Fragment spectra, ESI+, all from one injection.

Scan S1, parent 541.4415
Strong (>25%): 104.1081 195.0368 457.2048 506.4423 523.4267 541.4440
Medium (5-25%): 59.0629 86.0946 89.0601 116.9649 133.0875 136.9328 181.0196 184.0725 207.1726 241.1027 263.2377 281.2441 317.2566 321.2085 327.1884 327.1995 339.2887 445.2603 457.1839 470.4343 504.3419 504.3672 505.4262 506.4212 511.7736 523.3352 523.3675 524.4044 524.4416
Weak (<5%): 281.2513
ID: Fragments with one fitting formula: 104.1081 C5H14NO+, 89.0601 C4H9O2+. Often a marker: 104.1081 (choline); isomers are possible. tR 1.9 min.

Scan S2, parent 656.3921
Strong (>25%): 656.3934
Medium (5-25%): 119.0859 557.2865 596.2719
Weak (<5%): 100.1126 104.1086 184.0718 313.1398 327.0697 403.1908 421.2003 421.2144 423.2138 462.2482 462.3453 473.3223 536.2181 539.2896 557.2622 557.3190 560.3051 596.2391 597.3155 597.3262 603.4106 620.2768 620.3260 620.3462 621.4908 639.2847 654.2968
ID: Fragments with one fitting formula: 119.0859 C9H11+, 100.1126 C6H14N+. tR 1.9 min.

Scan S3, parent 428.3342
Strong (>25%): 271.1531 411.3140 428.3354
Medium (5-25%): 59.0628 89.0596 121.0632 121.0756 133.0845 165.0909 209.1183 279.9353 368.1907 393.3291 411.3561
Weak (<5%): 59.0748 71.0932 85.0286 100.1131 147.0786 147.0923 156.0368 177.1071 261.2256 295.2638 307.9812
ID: Fragments with one fitting formula: 89.0596 C4H9O2+. Candidate ion formulas, none certain: C24H46NO5+, score 0.34. tR 1.9 min.

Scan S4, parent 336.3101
Strong (>25%): 151.0962 [C6H15O4+] 319.2861 [C18H39O4+] 336.3148 [C18H42NO4+ (precursor)]
Medium (5-25%): 89.0607 133.0860
Weak (<5%): 195.0363 237.0831
ID: [M+NH4]+ of C18H38O4; probably Triethylene Glycol Monododecyl Ether, CCCCCCCCCCCCOCCOCCOCCO or a near isomer. tR 2.0 min.
Possible structures for C18H38O4 [M+NH4]+ (probability): Triethylene Glycol Monododecyl Ether, CCCCCCCCCCCCOCCOCCOCCO (0.80); 2-[2-[2-(10-methylundecoxy)ethoxy]ethoxy]ethanol, CC(C)CCCCCCCCCOCCOCCOCCO (0.03); something else (0.17)

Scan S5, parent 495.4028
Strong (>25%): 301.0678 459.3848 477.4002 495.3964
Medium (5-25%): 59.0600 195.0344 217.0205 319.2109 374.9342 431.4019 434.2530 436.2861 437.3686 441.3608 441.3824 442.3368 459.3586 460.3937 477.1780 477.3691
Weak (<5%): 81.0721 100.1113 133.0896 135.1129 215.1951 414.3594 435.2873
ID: Losses from the precursor: 2 H2O to 459.3848. Fragments with one fitting formula: 59.0600 C2H7N2+. tR 2.0 min.

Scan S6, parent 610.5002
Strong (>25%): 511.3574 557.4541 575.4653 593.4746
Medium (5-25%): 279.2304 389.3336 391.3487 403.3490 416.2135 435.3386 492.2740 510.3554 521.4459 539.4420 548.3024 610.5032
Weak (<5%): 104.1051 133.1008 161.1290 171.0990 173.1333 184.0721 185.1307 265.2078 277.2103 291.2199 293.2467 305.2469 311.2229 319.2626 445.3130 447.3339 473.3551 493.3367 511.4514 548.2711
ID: Best ion formula, uncertain: C36H68NO6+. Another ion of the same compound would help confirm this. tR 2.0 min.

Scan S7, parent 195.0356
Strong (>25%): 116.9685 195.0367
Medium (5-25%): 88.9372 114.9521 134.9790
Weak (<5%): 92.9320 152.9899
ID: Reads as inorganic or metal-containing ion. tR 2.0 min.

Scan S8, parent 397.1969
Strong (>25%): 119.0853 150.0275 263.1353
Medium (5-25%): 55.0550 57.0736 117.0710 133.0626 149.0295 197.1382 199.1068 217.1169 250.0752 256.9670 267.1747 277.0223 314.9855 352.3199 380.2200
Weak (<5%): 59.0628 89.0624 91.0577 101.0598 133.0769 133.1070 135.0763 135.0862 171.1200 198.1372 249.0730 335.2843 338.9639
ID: Fragments with one fitting formula: 119.0853 C9H11+, 117.0710 C9H9+, 55.0550 C4H7+. tR 2.2 min.

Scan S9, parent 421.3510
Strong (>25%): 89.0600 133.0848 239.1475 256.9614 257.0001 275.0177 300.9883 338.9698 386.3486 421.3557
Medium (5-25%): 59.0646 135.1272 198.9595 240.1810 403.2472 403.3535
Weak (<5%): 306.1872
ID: Best ion formula, uncertain: C23H49O6+. tR 2.2 min.

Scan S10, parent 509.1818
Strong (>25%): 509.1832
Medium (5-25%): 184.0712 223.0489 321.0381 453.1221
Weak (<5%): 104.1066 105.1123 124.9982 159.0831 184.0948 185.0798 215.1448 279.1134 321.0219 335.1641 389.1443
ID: Losses from the precursor: C4H8 to 453.1221, C12H20O10 to 185.0798. Fragments with one fitting formula: 104.1066 C5H14NO+. Often a marker: 104.1066 (choline); isomers are possible. tR 2.2 min.

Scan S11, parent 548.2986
Strong (>25%): 119.0864 [C9H11+] 531.2717
Medium (5-25%): 133.0653 [C9H9O+] 263.1277 [C15H19O4+] 307.1174 [C16H19O6+] 397.2012 [C24H29O5+] 411.1787 [C24H27O6+] 548.2992 [C33H42NO6+ (precursor)]
Weak (<5%): 135.0806 235.1469 243.1005
ID: Ion C33H42NO6+, likely [M+NH4]+ of C33H38O6; structure open. tR 2.2 min.

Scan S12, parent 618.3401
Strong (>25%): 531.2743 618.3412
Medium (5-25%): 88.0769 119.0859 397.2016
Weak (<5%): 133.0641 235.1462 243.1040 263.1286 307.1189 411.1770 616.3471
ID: Fragments with one fitting formula: 119.0859 C9H11+, 88.0769 C4H10NO+. tR 2.2 min.

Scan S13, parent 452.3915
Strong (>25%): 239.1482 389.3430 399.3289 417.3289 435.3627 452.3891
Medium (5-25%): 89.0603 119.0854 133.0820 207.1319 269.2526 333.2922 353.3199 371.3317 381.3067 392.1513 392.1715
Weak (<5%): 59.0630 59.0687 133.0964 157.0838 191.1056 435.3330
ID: Fragments with one fitting formula: 119.0854 C9H11+, 89.0603 C4H9O2+. Often a marker: 89.0603 (polyethylene glycol unit); isomers are possible. tR 2.2 min.

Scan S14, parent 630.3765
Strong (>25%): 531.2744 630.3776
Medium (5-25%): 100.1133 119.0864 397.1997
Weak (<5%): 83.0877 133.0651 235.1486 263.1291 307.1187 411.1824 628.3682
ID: Fragments with one fitting formula: 119.0864 C9H11+, 100.1133 C6H14N+. Candidate ion formulas, none certain: C32H57NO9P+, score 0.23; C39H52NO6+, score 0.19. tR 2.3 min.

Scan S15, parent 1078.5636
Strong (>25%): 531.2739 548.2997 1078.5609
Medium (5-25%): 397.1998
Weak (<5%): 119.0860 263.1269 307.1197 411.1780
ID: Best ion formula, uncertain: C66H80NO12+. Another ion of the same compound would help confirm this. Much of the strong signal is not assigned to this ion. tR 2.3 min.

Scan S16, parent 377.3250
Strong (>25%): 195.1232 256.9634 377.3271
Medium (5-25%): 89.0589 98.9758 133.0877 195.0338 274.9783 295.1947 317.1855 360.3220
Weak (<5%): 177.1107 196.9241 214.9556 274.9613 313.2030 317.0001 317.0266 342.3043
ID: Best ion formula, uncertain: C21H45O5+. tR 2.3 min.

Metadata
Organism: Homo sapiens
Sample metadata: clinical group: bipolar disorder (type I); material: fasted plasma; method: positive mode QTOF
Title: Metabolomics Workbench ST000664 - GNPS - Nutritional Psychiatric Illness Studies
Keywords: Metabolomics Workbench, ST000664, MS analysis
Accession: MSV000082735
